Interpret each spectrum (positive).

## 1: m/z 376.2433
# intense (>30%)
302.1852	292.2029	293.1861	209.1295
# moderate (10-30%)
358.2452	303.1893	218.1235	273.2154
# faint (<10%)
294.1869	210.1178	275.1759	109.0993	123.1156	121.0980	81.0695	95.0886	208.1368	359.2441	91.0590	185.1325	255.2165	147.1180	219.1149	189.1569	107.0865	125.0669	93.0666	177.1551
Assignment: Tentative composition C22H34NO4+. A better scan would help confirm this. Confidence 0.52. Observed at 772 s.

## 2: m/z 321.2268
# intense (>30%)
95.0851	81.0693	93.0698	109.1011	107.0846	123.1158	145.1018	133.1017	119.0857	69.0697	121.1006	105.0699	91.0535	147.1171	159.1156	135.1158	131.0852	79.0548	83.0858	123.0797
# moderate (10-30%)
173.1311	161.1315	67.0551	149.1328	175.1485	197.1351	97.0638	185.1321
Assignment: Ion C16H33O6+, likely [M+H]+ of C16H32O6; structure open. A better scan would help confirm this. Confidence 0.78. Observed at 876 s.

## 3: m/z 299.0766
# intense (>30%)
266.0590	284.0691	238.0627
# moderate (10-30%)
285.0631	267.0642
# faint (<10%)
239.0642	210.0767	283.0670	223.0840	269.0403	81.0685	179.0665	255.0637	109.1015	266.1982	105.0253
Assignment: Likely metal adduct ion. Confidence 0.77. Observed at 803 s.

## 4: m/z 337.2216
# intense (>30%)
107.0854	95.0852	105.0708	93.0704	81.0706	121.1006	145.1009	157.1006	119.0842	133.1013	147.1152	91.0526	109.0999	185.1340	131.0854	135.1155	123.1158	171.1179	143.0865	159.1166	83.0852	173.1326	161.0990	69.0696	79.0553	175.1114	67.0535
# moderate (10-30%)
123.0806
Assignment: Tentative composition C17H29N4O3+. The call may need more than this one scan. Confidence 0.54. Observed at 678 s.

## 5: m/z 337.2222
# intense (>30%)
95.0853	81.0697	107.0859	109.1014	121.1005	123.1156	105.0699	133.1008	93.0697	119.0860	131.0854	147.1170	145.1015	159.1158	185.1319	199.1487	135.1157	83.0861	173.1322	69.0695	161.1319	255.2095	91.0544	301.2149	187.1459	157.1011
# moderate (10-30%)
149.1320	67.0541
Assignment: Tentative composition C17H29N4O3+. The call may need more than this one scan. Confidence 0.59. Observed at 702 s.

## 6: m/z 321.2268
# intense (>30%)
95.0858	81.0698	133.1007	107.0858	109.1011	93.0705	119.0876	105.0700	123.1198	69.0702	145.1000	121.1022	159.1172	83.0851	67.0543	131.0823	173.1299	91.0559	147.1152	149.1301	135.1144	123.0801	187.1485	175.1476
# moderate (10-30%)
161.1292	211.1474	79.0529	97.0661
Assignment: Ion C16H33O6+, likely [M+H]+ of C16H32O6; structure open. A better scan would help confirm this. Confidence 0.85. Observed at 873 s.

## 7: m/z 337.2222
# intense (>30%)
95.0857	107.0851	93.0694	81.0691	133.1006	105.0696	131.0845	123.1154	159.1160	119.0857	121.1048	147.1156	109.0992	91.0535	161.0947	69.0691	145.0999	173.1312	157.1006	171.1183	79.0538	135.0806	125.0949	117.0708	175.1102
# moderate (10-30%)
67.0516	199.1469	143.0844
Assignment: Tentative composition C17H29N4O3+. The call may need more than this one scan. Confidence 0.61. Observed at 693 s.

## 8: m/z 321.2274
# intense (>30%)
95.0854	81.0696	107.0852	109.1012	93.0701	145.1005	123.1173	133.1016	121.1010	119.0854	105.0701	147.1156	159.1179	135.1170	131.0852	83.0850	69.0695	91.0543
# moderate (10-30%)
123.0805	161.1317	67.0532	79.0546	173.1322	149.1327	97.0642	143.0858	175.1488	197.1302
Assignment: Tentative composition C16H33O6+. A better scan would help confirm this. Confidence 0.71. Observed at 877 s.

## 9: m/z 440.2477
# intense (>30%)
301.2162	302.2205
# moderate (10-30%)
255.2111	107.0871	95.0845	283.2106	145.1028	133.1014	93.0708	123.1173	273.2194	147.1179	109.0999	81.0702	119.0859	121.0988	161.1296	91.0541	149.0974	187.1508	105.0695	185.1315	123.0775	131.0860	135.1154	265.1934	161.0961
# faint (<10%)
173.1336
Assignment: Peaks explained: 283.2106 C17H31OS+, 133.1014 C10H13+, 107.0871 C8H11+, 95.0845 C7H11+. Tentative composition C23H38NO5S+. Confidence 0.67. Observed at 756 s.

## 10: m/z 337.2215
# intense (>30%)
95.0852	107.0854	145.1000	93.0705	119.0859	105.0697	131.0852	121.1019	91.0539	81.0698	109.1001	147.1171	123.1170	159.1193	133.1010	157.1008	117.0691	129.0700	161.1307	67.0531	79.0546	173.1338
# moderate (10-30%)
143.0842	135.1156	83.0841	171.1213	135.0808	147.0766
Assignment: Tentative composition C17H29N4O3+. The call may need more than this one scan. Confidence 0.54. Observed at 677 s.

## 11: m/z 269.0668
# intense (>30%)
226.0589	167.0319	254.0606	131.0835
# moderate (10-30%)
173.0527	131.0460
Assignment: Probably not a sample metabolite as such: calcium adduct ion, CaC11H17O5+. Confidence 0.64. Observed at 871 s.

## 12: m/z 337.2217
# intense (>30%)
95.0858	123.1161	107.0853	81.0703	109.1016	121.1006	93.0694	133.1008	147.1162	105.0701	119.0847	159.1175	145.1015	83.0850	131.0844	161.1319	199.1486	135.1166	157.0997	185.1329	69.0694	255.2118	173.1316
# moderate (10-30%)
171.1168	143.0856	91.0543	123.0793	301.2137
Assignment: Tentative composition C17H29N4O3+. The call may need more than this one scan. Confidence 0.58. Observed at 702 s.

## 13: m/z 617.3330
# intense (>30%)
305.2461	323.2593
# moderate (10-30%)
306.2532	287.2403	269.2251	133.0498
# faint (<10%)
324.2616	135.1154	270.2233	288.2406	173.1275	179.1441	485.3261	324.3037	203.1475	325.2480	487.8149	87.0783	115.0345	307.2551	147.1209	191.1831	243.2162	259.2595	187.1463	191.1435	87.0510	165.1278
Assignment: Tentative composition C34H49O10+. Confidence 0.57. Observed at 541 s.

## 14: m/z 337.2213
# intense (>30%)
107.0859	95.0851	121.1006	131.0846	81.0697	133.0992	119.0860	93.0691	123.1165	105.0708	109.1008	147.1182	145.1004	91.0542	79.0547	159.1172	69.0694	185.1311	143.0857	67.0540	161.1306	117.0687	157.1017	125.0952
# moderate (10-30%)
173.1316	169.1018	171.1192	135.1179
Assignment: Tentative composition C17H29N4O3+. The call may need more than this one scan. Confidence 0.52. Observed at 694 s.

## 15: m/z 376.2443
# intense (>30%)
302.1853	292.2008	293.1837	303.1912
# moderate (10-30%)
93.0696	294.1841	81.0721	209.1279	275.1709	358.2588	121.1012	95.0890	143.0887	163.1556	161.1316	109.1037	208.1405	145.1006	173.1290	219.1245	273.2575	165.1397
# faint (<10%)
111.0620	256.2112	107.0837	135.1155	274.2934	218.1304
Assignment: Tentative composition C22H34NO4+. A better scan would help confirm this. Observed at 769 s.

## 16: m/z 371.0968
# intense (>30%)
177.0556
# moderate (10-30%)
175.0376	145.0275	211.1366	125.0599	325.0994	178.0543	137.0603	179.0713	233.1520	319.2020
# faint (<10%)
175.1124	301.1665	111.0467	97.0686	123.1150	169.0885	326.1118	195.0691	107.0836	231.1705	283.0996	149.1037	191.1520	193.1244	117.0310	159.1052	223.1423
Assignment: Fragment formulas: 177.0556 C10H9O3+, 175.0376 C10H7O3+. Tentative composition C16H19O10+. Confidence 0.57. Observed at 450 s.

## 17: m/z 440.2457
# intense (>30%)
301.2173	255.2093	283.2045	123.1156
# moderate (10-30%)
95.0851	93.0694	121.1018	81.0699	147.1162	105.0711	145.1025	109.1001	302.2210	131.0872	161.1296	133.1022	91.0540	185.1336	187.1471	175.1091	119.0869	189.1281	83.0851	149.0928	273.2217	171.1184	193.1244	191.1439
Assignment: Tentative composition C23H38NO5S+. Confidence 0.85. Observed at 757 s.

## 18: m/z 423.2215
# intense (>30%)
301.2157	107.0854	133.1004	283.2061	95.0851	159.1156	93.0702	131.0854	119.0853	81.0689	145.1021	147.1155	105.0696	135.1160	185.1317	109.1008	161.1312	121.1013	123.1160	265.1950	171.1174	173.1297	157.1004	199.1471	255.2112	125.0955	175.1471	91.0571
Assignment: Tentative composition C23H35O5S+. This ion alone may not settle the call. Confidence 0.61. Observed at 714 s.

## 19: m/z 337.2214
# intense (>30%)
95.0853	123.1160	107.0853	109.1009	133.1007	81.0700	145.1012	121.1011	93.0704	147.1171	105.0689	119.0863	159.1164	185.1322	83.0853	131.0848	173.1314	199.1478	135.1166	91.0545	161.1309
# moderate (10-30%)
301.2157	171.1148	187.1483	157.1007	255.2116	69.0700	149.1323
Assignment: Tentative composition C17H29N4O3+. The call may need more than this one scan. Confidence 0.55. Observed at 703 s.

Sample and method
Organism: Eremophila platycalyx
MS platform: micrOTOF-Q II
Material: leaf extract
Setting: eremean
Phylogenetic clade: h11
Dataset: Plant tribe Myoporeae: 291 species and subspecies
